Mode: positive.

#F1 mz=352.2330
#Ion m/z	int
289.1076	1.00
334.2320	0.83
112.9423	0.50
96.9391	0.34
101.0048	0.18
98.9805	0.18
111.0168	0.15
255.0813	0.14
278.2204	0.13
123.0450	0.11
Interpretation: The ion is C16H34NO7+. This scan alone may not settle the call. Much of the strong signal is not assigned to this ion. Eluted at 4.1 min.

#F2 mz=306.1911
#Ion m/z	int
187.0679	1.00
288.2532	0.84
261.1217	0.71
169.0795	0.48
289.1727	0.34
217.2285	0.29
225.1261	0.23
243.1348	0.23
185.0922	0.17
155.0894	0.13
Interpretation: Tentative composition C14H28NO6+. The call may need more than this one scan. Much of the strong signal is not assigned to this ion. Eluted at 4.2 min.

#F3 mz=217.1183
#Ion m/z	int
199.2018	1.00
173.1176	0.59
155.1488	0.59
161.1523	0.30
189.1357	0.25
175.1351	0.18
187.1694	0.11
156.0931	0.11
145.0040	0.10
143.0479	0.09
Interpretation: Tentative composition C9H17N2O4+. This scan alone may not settle the call. Much of the strong signal is not assigned to this ion. Eluted at 4.2 min.

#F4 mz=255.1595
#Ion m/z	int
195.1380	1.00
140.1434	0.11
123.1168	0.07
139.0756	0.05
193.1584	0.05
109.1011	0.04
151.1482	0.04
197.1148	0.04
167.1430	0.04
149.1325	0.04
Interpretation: C14H23O4+; most likely C14H22O4 as [M+H]+. No structure assigned. Eluted at 4.4 min.
Peak formulas, by exact mass: 109.1011: C8H13+; 123.1168: C9H15+; 139.0756: C8H11O2+; 151.1482: C11H19+; 193.1584: C13H21O+ (CH2O3 lost); 195.1380: C12H19O2+ (C2H4O2 lost)

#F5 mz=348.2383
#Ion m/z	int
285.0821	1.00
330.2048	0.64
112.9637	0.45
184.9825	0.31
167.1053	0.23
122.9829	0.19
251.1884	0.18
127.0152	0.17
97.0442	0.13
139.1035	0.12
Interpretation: Tentative composition C17H34NO6+. This scan alone may not settle the call. Much of the strong signal is not assigned to this ion. Eluted at 4.5 min.

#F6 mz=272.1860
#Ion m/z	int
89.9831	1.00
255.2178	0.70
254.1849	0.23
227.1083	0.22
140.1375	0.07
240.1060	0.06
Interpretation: Tentative composition C14H26NO4+. This scan alone may not settle the call. Much of the strong signal is not assigned to this ion. Eluted at 4.6 min.

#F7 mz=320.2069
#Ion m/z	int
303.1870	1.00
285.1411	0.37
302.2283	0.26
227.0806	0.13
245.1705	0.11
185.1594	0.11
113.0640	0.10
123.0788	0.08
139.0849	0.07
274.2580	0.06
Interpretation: Tentative composition C15H30NO6+. This scan alone may not settle the call. Much of the strong signal is not assigned to this ion. Eluted at 4.6 min.

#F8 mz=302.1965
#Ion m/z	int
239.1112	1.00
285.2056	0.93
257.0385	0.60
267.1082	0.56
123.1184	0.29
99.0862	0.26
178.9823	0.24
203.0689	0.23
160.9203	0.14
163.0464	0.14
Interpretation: Tentative composition C15H28NO5+. This scan alone may not settle the call. Much of the strong signal is not assigned to this ion. Eluted at 4.6 min.

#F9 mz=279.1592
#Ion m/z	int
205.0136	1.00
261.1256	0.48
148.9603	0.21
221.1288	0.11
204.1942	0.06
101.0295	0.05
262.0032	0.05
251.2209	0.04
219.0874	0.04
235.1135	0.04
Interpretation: The ion is C16H23O4+. This scan alone may not settle the call. Much of the strong signal is not assigned to this ion. Eluted at 4.7 min.

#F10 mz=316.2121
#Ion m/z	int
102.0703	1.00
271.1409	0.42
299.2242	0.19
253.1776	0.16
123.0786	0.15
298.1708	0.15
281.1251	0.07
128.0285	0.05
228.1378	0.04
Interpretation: The ion is C16H30NO5+. This scan alone may not settle the call. Much of the strong signal is not assigned to this ion. Eluted at 4.7 min.

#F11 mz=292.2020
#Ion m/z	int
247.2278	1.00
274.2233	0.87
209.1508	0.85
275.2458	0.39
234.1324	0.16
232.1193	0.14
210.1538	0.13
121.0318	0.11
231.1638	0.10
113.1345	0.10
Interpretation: Tentative composition C16H26N3O2+. This scan alone may not settle the call. Much of the strong signal is not assigned to this ion. Eluted at 4.9 min.

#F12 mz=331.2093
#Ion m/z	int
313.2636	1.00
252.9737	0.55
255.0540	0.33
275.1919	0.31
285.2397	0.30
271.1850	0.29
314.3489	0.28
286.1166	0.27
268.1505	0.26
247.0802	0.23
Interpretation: Tentative composition C15H32NaO6+. Another ion of the same compound would help confirm this. Much of the strong signal is not assigned to this ion. Eluted at 4.9 min.

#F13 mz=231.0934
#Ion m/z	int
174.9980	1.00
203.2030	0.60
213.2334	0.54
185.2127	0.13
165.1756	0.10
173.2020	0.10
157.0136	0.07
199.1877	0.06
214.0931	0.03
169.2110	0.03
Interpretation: Formula: undetermined. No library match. Eluted at 5.0 min.

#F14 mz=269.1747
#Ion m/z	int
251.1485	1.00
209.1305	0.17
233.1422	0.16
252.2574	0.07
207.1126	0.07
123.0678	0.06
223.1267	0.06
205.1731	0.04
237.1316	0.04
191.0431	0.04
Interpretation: The ion is C15H25O4+. This scan alone may not settle the call. Much of the strong signal is not assigned to this ion. Eluted at 5.1 min.

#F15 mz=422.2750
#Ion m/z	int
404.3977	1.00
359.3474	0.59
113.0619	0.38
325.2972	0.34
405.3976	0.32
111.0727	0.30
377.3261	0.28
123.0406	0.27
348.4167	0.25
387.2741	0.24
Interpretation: Formula: undetermined. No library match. Eluted at 5.1 min.

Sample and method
Organism or sample type: Homo sapiens
Mass spectrometer: LTQ Orbitrap Velos
Preparation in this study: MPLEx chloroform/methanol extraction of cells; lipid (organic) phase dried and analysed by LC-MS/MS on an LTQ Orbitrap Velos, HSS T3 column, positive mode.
Time: 12 h
Method: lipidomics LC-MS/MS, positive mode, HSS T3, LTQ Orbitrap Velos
Material: primary lung fibroblasts
Treatment: mock infection (no virus)
Dataset: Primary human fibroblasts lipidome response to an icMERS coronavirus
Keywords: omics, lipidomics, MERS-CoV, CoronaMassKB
